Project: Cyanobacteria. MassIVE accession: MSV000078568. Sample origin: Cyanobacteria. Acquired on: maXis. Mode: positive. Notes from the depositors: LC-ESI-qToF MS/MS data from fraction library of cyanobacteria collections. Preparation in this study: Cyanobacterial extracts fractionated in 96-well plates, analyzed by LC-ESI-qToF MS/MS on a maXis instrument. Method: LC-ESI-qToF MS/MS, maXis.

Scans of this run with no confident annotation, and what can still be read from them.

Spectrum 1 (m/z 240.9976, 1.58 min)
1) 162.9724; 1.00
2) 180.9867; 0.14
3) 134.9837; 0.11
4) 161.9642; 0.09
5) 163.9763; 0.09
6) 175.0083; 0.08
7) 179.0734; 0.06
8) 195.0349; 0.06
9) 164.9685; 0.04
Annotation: Reads as inorganic or metal-containing ion.

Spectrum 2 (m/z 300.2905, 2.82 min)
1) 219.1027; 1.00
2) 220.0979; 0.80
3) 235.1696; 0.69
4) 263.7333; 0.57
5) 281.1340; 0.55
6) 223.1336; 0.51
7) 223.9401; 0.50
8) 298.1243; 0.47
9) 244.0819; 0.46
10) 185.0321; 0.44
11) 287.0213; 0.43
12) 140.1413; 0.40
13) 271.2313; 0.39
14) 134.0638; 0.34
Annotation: Tentative composition C18H38NO2+. This scan alone may not settle the call.

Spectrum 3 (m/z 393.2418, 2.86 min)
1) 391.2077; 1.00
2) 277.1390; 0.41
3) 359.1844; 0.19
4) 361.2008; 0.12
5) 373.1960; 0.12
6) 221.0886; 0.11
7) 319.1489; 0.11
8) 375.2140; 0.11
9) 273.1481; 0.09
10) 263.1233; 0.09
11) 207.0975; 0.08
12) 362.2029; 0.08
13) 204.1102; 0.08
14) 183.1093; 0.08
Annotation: Tentative composition C24H34NaO3+. This ion alone may not settle the call. Much of the strong signal is not assigned to this ion.

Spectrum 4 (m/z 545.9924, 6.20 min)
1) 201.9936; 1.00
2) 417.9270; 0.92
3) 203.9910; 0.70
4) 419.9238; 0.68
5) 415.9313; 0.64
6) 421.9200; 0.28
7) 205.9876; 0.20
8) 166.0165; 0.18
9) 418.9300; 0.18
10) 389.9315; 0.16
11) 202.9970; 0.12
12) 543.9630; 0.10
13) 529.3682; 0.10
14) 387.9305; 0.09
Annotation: Reads as inorganic or metal-containing ion.

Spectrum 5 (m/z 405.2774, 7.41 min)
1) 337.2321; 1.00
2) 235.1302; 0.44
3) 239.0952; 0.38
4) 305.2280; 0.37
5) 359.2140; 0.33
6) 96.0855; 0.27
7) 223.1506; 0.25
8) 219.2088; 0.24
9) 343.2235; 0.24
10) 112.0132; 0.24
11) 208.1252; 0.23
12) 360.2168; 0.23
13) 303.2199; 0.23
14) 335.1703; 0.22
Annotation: Tentative composition C26H38NaO2+. This ion alone may not settle the call.

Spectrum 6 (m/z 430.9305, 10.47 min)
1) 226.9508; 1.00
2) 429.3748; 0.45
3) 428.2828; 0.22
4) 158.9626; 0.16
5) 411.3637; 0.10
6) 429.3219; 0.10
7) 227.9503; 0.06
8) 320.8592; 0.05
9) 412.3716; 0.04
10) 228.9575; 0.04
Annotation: Reads as inorganic or metal-containing ion. This scan alone may not settle the call.

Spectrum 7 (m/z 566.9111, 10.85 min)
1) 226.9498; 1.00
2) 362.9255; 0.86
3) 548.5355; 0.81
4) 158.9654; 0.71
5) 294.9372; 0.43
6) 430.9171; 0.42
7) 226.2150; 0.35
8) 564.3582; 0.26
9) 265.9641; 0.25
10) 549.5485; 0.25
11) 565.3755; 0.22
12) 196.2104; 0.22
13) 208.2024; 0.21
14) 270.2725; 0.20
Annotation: Reads as inorganic or metal-containing ion. This scan alone may not settle the call.

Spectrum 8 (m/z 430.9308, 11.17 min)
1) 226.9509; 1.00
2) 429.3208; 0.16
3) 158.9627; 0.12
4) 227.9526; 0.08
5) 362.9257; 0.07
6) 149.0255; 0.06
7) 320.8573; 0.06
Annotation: Reads as inorganic or metal-containing ion.

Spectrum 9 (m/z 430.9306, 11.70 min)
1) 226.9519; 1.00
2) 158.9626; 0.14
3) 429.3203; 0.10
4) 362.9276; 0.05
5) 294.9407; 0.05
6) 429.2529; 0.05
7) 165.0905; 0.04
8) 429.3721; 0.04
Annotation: Reads as inorganic or metal-containing ion. This scan alone may not settle the call.

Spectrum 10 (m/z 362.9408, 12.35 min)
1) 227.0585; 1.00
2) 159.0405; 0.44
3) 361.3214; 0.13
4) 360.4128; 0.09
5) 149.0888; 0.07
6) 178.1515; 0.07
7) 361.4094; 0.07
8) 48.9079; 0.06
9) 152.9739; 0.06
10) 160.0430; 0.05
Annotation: Reads as inorganic or metal-containing ion. This scan alone may not settle the call.
